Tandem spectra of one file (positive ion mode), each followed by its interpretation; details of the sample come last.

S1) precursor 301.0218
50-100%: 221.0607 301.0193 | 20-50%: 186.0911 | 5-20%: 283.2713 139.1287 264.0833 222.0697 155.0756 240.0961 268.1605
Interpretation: Formula candidates: C12H14ClN2OS2+ (55% of fragment height). RT = 0.9 min

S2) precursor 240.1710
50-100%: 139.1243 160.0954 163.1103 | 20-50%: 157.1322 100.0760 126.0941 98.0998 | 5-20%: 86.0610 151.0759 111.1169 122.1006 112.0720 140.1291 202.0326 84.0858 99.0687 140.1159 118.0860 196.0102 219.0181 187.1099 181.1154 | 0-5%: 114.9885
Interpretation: Small ions: 139.1243 C8H15N2+, 118.0860 C5H12NO2+, 111.1169 C8H15+, 86.0610 C4H8NO+. RT = 2.2 min

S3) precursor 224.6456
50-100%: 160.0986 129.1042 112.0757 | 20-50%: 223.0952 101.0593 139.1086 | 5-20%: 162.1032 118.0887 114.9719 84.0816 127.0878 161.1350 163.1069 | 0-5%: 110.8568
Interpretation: Unknown. RT = 1.9 min

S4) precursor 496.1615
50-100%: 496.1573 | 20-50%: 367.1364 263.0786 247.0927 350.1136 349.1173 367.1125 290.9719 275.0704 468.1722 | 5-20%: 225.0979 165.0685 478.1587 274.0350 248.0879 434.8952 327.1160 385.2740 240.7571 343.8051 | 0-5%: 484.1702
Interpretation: Ion formula probably C20H23N7NaO7+. Another ion of the same compound would help confirm this. (p = 0.88). RT = 2.1 min.
Peak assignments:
367.1125 C15H16N6NaO4+
496.1573 C20H23N7NaO7+ (precursor)

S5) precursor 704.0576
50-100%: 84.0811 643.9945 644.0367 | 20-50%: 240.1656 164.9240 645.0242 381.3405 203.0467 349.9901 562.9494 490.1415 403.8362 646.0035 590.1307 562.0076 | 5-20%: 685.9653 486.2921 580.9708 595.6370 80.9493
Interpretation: Mass differences fit C2H4O2 to 644.0367. Small ions: 84.0811 C5H10N+. Commonly read as 84.0811 (lysine or pipecolate immonium), though other structures fit. RT = 1.8 min

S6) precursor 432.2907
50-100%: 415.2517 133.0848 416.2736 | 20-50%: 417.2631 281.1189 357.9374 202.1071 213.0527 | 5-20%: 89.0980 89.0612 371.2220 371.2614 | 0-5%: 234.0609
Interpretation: Small ions: 89.0980 C5H13O+, 89.0612 C4H9O2+. Commonly read as 89.0612 (polyethylene glycol unit), though other structures fit. RT = 2.6 min

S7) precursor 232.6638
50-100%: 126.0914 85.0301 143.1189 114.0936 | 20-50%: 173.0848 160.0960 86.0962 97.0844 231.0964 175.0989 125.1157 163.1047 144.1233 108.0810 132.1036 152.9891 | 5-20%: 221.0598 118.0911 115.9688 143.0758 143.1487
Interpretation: Not annotated. RT = 0.8 min

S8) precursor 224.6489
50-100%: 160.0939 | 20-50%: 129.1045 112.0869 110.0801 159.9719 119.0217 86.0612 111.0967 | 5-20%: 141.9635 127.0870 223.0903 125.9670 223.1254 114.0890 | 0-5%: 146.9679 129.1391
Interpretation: Unknown. RT = 1.3 min

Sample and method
Sample origin: Homo sapiens
Acquired on: maXis
Study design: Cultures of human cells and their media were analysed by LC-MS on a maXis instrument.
Preparation in this study: Extraction followed a lab SOP for saliva extraction; LC-MS/MS on a maXis instrument.
Sample: material: cell culture; method: maXis
Project: Human cell cultures
Accession: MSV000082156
